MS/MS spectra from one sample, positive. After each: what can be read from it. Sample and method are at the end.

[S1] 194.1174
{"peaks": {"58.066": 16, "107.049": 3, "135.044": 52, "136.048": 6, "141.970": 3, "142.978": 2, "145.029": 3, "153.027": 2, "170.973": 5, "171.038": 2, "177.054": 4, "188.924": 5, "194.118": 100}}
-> The ion is C11H16NO2+. This scan alone may not settle the call. RT = 0.1 min.
Fragment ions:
- 58.066 = C3H8N+
- 107.049 = C7H7O+
- 135.044 = C8H7O2+
- 194.118 = C11H16NO2+ (precursor)
Possible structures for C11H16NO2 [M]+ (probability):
- (4-carboxyphenyl)methyl-trimethylazanium, C[N+](C)(C)Cc1ccc(C(=O)O)cc1 0.30
- (3-carboxyphenyl)methyl-trimethylazanium, C[N+](C)(C)Cc1cccc(C(=O)O)c1 0.03
- not listed 0.67

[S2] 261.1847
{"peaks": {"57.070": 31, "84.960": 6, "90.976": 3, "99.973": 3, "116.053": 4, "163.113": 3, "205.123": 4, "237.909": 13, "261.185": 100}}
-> Best ion formula, uncertain: C17H25O2+. This scan alone may not settle the call. RT = 0.2 min.
Fragment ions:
- 57.070 = C4H9+
- 163.113 = C11H15O+
- 205.123 = C13H17O2+
- 261.185 = C17H25O2+ (precursor)

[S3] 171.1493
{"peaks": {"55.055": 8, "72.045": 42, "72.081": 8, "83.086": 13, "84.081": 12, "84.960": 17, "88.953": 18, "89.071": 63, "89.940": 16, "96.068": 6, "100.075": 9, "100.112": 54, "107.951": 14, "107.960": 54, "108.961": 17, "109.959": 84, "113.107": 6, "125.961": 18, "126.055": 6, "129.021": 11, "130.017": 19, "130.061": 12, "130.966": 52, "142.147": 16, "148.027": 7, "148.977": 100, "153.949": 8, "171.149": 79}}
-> The ion is C9H19N2O+. This scan alone may not settle the call. Some main peaks are unassigned, so the spectrum may be mixed. RT = 0.2 min

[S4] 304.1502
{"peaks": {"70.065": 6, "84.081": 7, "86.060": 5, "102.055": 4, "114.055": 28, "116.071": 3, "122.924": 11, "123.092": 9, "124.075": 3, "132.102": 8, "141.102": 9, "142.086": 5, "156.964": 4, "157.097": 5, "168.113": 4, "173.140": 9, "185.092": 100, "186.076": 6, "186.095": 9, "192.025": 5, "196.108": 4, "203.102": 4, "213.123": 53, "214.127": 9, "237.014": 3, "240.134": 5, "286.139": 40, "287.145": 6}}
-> Tentatively Nicotianamine, NC(CCNC(CCN1CCC1C(=O)O)C(=O)O)C(=O)O (C12H21N3O6, [M+H]+). Likely class: Carboxylic acids and derivatives. RT = 0.3 min.
Fragment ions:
- 70.065 = C4H8N+
- 84.081 = C5H10N+
- 86.060 = C4H8NO+
- 114.055 = C5H8NO2+
- 123.092 = C7H11N2+
- 132.102 = C6H14NO2+
- 141.102 = C7H13N2O+
- 142.086 = C7H12NO2+
- 157.097 = C7H13N2O2+
- 185.092 = C8H13N2O3+
- 186.076 = C8H12NO4+
- 192.025 = C4H6N3O6+
- 213.123 = C10H17N2O3+
- 240.134 = C11H18N3O3+
- 286.139 = C12H20N3O5+
Possible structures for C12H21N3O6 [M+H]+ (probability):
- Nicotianamine, NC(CCNC(CCN1CCC1C(=O)O)C(=O)O)C(=O)O 0.61
- NC(CC(NCCCN1CCC1C(=O)O)C(=O)O)C(=O)O 0.03
- not listed 0.36

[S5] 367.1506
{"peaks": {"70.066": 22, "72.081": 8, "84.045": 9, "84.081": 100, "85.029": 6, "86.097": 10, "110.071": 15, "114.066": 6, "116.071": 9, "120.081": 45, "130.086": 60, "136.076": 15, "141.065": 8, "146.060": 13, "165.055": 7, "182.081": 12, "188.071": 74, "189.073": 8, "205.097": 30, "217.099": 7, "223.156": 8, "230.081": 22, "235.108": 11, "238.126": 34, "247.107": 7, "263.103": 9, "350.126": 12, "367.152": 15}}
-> Ion C17H23N2O7+, likely [M+H]+ of C17H22N2O7; structure open. This scan alone may not settle the call. RT = 0.6 min.
Fragment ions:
- 70.066 = C4H8N+
- 72.081 = C4H10N+
- 84.045 = C4H6NO+
- 84.081 = C5H10N+
- 85.029 = C4H5O2+
- 86.097 = C5H12N+
- 116.071 = C5H10NO2+
- 120.081 = C8H10N+
- 130.086 = C6H12NO2+
- 136.076 = C8H10NO+
- 141.065 = C6H9N2O2+
- 146.060 = C9H8NO+
- 165.055 = C9H9O3+
- 182.081 = C9H12NO3+
- 188.071 = C11H10NO2+
- 205.097 = C11H13N2O2+
- 230.081 = C13H12NO3+
- 235.108 = C12H15N2O3+
- 247.107 = C13H15N2O3+
- 263.103 = C13H15N2O4+
- 350.126 = C17H20NO7+
- 367.152 = C17H23N2O7+ (precursor)

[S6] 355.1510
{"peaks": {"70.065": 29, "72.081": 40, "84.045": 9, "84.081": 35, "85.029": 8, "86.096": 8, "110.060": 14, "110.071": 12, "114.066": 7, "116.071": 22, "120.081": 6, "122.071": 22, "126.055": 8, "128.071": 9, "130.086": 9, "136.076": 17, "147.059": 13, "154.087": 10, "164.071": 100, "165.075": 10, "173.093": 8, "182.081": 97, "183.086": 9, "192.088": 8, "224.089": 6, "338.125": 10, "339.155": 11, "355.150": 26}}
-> Best ion formula, uncertain: C16H23N2O7+. This scan alone may not settle the call. RT = 0.7 min.
Fragment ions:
- 70.065 = C4H8N+
- 72.081 = C4H10N+
- 84.045 = C4H6NO+
- 84.081 = C5H10N+
- 85.029 = C4H5O2+
- 86.096 = C5H12N+
- 110.060 = C6H8NO+
- 116.071 = C5H10NO2+
- 120.081 = C8H10N+
- 126.055 = C6H8NO2+
- 128.071 = C6H10NO2+
- 130.086 = C6H12NO2+
- 136.076 = C8H10NO+
- 154.087 = C8H12NO2+
- 164.071 = C9H10NO2+
- 173.093 = C7H13N2O3+
- 182.081 = C9H12NO3+
- 338.125 = C16H20NO7+
- 355.150 = C16H23N2O7+ (precursor)

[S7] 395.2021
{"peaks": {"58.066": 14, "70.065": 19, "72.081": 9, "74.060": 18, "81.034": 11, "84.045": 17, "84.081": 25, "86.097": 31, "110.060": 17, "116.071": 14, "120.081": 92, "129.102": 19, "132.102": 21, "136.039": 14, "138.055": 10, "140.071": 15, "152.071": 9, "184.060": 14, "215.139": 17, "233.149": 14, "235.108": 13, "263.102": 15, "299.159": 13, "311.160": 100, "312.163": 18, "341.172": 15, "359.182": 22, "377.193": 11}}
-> Ion C16H31N2O9+, likely [M+H]+ of C16H30N2O9; structure open. RT = 0.7 min.
Fragment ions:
- 58.066 = C3H8N+
- 70.065 = C4H8N+
- 72.081 = C4H10N+
- 74.060 = C3H8NO+
- 81.034 = C5H5O+
- 84.045 = C4H6NO+
- 84.081 = C5H10N+
- 86.097 = C5H12N+
- 110.060 = C6H8NO+
- 116.071 = C5H10NO2+
- 120.081 = C8H10N+
- 129.102 = C6H13N2O+
- 132.102 = C6H14NO2+
- 136.039 = C7H6NO2+
- 138.055 = C7H8NO2+
- 140.071 = C7H10NO2+
- 152.071 = C8H10NO2+
- 184.060 = C8H10NO4+
- 215.139 = C10H19N2O3+
- 233.149 = C10H21N2O4+
- 263.102 = C13H15N2O4+
- 299.159 = C14H23N2O5+
- 311.160 = C15H23N2O5+
- 341.172 = C16H25N2O6+
- 359.182 = C16H27N2O7+
- 377.193 = C16H29N2O8+

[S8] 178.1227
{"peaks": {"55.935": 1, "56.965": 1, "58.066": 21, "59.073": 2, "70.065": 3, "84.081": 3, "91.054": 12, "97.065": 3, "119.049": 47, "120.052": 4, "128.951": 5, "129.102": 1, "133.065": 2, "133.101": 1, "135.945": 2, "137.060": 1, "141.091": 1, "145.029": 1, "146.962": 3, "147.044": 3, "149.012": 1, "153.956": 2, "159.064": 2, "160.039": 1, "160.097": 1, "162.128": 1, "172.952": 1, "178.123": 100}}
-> [M]+ of C11H16NO, probably trimethyl(phenacyl)azanium, C[N+](C)(C)CC(=O)c1ccccc1. RT = 0.7 min.
Fragment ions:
- 58.066 = C3H8N+ dimethyliminium
- 70.065 = C4H8N+
- 84.081 = C5H10N+
- 91.054 = C7H7+
- 97.065 = C6H9O+
- 119.049 = C8H7O+ from *CC(=O)c1ccccc1
- 133.065 = C9H9O+
- 178.123 = C11H16NO+ (precursor)
Possible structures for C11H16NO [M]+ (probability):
- trimethyl(phenacyl)azanium, C[N+](C)(C)CC(=O)c1ccccc1 0.73
- not listed 0.27

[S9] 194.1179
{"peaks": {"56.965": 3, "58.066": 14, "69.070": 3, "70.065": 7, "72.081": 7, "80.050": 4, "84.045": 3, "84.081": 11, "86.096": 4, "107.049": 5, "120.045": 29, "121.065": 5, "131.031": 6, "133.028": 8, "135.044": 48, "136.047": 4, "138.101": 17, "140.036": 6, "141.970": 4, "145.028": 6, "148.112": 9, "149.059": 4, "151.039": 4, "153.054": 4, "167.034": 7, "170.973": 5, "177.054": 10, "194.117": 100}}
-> Ion C11H16NO2+, likely [M+H]+ of C11H15NO2; structure open. RT = 0.7 min.
Fragment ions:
- 58.066 = C3H8N+
- 69.070 = C5H9+
- 70.065 = C4H8N+
- 72.081 = C4H10N+
- 80.050 = C5H6N+
- 84.045 = C4H6NO+
- 84.081 = C5H10N+
- 86.096 = C5H12N+
- 107.049 = C7H7O+
- 120.045 = C7H6NO+
- 121.065 = C8H9O+
- 135.044 = C8H7O2+
- 148.112 = C10H14N+
- 149.059 = C9H9O2+
- 194.117 = C11H16NO2+ (precursor)

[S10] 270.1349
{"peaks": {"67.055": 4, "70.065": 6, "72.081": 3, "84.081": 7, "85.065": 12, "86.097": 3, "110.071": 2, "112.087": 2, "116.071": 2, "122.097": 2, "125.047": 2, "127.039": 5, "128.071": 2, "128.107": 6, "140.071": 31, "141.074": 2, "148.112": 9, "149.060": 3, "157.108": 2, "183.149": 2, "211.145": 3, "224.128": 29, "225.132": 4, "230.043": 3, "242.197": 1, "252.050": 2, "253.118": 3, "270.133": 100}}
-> Best ion formula, uncertain: C13H20NO5+. RT = 0.8 min.
Fragment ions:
- 67.055 = C5H7+
- 70.065 = C4H8N+
- 72.081 = C4H10N+
- 84.081 = C5H10N+
- 85.065 = C5H9O+
- 86.097 = C5H12N+
- 116.071 = C5H10NO2+
- 122.097 = C8H12N+
- 127.039 = C6H7O3+
- 128.071 = C6H10NO2+
- 128.107 = C7H14NO+
- 140.071 = C7H10NO2+
- 148.112 = C10H14N+
- 149.060 = C9H9O2+
- 224.128 = C12H18NO3+
- 270.133 = C13H20NO5+ (precursor)

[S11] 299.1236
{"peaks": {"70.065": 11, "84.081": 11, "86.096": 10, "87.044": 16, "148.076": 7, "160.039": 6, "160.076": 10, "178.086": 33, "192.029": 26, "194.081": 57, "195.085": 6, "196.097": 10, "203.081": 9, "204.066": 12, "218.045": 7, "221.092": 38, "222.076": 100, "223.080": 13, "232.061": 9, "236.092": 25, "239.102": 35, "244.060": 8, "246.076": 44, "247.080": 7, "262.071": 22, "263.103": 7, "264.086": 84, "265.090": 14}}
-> Best ion formula, uncertain: C13H19N2O6+. This scan alone may not settle the call. RT = 0.8 min.
Fragment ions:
- 70.065 = C4H8N+
- 84.081 = C5H10N+
- 86.096 = C5H12N+
- 87.044 = C4H7O2+
- 148.076 = C9H10NO+
- 160.039 = C9H6NO2+
- 160.076 = C10H10NO+
- 178.086 = C10H12NO2+
- 194.081 = C10H12NO3+
- 196.097 = C10H14NO3+
- 203.081 = C11H11N2O2+
- 204.066 = C11H10NO3+
- 218.045 = C11H8NO4+
- 221.092 = C11H13N2O3+
- 222.076 = C11H12NO4+
- 232.061 = C12H10NO4+
- 236.092 = C12H14NO4+
- 239.102 = C11H15N2O4+
- 246.076 = C13H12NO4+
- 263.103 = C13H15N2O4+
- 264.086 = C13H14NO5+

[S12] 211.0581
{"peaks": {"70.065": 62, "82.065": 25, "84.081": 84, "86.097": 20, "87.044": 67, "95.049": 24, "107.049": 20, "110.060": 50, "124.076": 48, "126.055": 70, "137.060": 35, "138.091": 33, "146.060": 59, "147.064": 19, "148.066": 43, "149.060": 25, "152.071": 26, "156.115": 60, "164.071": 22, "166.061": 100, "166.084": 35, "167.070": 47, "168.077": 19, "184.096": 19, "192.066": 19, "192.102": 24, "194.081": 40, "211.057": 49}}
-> Low-mass fragments fit 95.049 C6H7O+, 87.044 C4H7O2+. RT = 0.8 min

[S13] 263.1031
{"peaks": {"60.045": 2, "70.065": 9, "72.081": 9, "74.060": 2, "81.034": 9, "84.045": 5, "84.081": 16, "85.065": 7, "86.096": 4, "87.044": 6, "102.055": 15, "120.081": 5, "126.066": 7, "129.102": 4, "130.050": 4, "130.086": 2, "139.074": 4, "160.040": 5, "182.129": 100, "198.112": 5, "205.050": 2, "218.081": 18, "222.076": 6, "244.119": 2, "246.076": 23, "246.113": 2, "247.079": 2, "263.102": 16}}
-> Best ion formula, uncertain: C13H15N2O4+. Another ion of the same compound would help confirm this. RT = 0.9 min

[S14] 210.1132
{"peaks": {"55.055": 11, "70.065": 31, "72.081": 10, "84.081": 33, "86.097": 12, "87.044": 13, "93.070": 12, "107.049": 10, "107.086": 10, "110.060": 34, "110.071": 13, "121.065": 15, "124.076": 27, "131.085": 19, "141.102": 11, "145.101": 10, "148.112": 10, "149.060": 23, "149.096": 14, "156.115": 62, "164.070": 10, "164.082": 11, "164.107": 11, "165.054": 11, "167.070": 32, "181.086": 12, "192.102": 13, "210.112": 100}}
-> Ion C11H16NO3+, likely [M+H]+ of C11H15NO3; structure open. RT = 0.9 min.
Fragment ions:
- 55.055 = C4H7+
- 70.065 = C4H8N+
- 72.081 = C4H10N+
- 84.081 = C5H10N+
- 86.097 = C5H12N+
- 87.044 = C4H7O2+
- 93.070 = C7H9+
- 107.049 = C7H7O+
- 107.086 = C8H11+
- 110.060 = C6H8NO+
- 121.065 = C8H9O+
- 124.076 = C7H10NO+
- 131.085 = C10H11+
- 148.112 = C10H14N+
- 149.060 = C9H9O2+
- 149.096 = C10H13O+
- 164.070 = C9H10NO2+
- 164.082 = C10H12O2+•
- 164.107 = C10H14NO+
- 165.054 = C9H9O3+
- 167.070 = C9H11O3+
- 181.086 = C10H13O3+
- 192.102 = C11H14NO2+
- 210.112 = C11H16NO3+ (precursor)

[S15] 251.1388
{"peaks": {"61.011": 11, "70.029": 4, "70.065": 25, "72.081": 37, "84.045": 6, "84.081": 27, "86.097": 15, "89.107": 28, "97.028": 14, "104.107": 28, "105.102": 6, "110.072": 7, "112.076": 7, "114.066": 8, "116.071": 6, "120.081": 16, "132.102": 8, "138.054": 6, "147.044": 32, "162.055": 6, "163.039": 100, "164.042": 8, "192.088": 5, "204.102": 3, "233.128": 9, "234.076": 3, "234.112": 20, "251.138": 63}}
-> Tentatively Caffeoyl putrescin, NCCCCNC(=O)C=Cc1ccc(O)c(O)c1 (C13H18N2O3, [M+H]+). Likely class: Cinnamic acids and derivatives. RT = 0.9 min.
Fragment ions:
- 70.065 = C4H8N+
- 72.081 = C4H10N+
- 84.045 = C4H6NO+
- 84.081 = C5H10N+
- 86.097 = C5H12N+
- 89.107 = C4H13N2+
- 97.028 = C5H5O2+
- 104.107 = C5H14NO+
- 105.102 = C4H13N2O+
- 112.076 = C6H10NO+
- 116.071 = C5H10NO2+
- 120.081 = C8H10N+
- 132.102 = C6H14NO2+
- 147.044 = C9H7O2+
- 162.055 = C9H8NO2+
- 163.039 = C9H7O3+
- 233.128 = C13H17N2O2+
- 234.112 = C13H16NO3+
- 251.138 = C13H19N2O3+ (precursor)
Possible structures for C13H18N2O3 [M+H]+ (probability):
- Caffeoyl putrescin, NCCCCNC(=O)C=Cc1ccc(O)c(O)c1 0.66
- not listed 0.34

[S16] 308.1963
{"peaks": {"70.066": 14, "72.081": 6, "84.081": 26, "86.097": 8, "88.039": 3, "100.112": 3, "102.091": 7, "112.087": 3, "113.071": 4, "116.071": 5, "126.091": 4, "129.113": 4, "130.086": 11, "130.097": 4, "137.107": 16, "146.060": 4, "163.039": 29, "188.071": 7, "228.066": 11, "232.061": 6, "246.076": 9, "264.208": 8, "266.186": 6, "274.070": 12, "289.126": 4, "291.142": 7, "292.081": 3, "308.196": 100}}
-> Best ion formula, uncertain: C16H26N3O3+. This scan alone may not settle the call. RT = 0.9 min.
Fragment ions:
- 70.066 = C4H8N+
- 72.081 = C4H10N+
- 84.081 = C5H10N+
- 86.097 = C5H12N+
- 88.039 = C3H6NO2+
- 100.112 = C6H14N+
- 102.091 = C5H12NO+
- 112.087 = C5H10N3+
- 113.071 = C5H9N2O+
- 116.071 = C5H10NO2+
- 126.091 = C7H12NO+
- 130.086 = C6H12NO2+
- 130.097 = C5H12N3O+
- 137.107 = C8H13N2+
- 146.060 = C9H8NO+
- 163.039 = C9H7O3+
- 264.208 = C15H26N3O+
- 266.186 = C14H24N3O2+
- 308.196 = C16H26N3O3+ (precursor)

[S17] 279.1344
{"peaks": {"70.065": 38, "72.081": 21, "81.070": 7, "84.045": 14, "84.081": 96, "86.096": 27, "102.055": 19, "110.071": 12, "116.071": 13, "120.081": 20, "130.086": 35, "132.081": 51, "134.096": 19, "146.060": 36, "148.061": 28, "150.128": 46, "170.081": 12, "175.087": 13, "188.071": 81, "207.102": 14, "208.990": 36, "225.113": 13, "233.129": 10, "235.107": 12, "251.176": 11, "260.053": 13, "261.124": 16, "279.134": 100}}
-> Best ion formula, uncertain: C14H19N2O4+. This scan alone may not settle the call. RT = 1.0 min.
Fragment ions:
- 70.065 = C4H8N+
- 72.081 = C4H10N+
- 81.070 = C6H9+
- 84.045 = C4H6NO+
- 84.081 = C5H10N+
- 86.096 = C5H12N+
- 102.055 = C4H8NO2+
- 116.071 = C5H10NO2+
- 120.081 = C8H10N+
- 130.086 = C6H12NO2+
- 132.081 = C9H10N+
- 134.096 = C9H12N+
- 146.060 = C9H8NO+
- 148.061 = C5H10NO4+
- 150.128 = C10H16N+
- 170.081 = C8H12NO3+
- 175.087 = C10H11N2O+
- 188.071 = C11H10NO2+
- 207.102 = C12H15O3+
- 225.113 = C12H17O4+
- 233.129 = C13H17N2O2+
- 235.107 = C12H15N2O3+
- 261.124 = C14H17N2O3+
- 279.134 = C14H19N2O4+ (precursor)
Possible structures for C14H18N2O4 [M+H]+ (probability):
- NC(Cc1ccccc1)C(=O)N1CC(O)CC1C(=O)O 0.21
- not listed 0.79

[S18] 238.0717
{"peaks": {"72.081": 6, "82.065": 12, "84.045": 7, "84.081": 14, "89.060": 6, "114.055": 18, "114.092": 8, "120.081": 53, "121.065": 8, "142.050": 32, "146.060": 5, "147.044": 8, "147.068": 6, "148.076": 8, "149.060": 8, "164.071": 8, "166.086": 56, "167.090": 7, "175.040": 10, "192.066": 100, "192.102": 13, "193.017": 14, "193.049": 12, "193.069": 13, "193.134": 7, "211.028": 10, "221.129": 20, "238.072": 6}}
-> Tentatively N-(carboxycarbonyl)-phenylalanine, O=C(O)C(=O)NC(Cc1ccccc1)C(=O)O (C11H11NO5, [M+H]+). Likely class: Carboxylic acids and derivatives. RT = 1.0 min.
Fragment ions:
- 82.065 = C5H8N+
- 84.045 = C4H6NO+
- 114.055 = C5H8NO2+
- 120.081 = C8H10N+
- 121.065 = C8H9O+
- 142.050 = C6H8NO3+
- 146.060 = C9H8NO+
- 147.044 = C9H7O2+
- 148.076 = C9H10NO+
- 149.060 = C9H9O2+
- 164.071 = C9H10NO2+
- 166.086 = C9H12NO2+
- 175.040 = C10H7O3+
- 192.066 = C10H10NO3+
- 193.049 = C10H9O4+
- 238.072 = C11H12NO5+ (precursor)
Possible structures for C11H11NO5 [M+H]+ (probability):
- N-(carboxycarbonyl)-phenylalanine, O=C(O)C(=O)NC(Cc1ccccc1)C(=O)O 0.59
- not listed 0.41

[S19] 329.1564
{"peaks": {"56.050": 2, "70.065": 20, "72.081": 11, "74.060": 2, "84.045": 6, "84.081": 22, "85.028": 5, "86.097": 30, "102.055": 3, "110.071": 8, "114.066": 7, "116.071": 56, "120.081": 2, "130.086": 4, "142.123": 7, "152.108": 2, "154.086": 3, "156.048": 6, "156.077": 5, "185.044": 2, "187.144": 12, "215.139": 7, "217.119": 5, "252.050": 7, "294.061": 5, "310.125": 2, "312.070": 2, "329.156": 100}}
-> Low-mass fragments fit 116.071 C5H10NO2+, 114.066 C4H8N3O+, 110.071 C5H8N3+, 86.097 C5H12N+, 85.028 C4H5O2+, 84.081 C5H10N+, 84.045 C4H6NO+, 72.081 C4H10N+, 70.065 C4H8N+. Often a marker: 86.097 (leucine or isoleucine immonium), 84.081 (lysine or pipecolate immonium), 70.065 (proline immonium); isomers are possible. Formula candidates: C12H21N6O5+ (score 0.36, explains 88%). RT = 1.0 min

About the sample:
Organism: Mus musculus
MS platform: Q Exactive
Study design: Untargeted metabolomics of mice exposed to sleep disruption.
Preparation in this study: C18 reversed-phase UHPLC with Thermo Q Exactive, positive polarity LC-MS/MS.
Strain: C57BL/6N
Treatment: sleep disruption (group not specified)
Method: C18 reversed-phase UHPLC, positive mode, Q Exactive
Dataset: ONR MouseStudy
Accession: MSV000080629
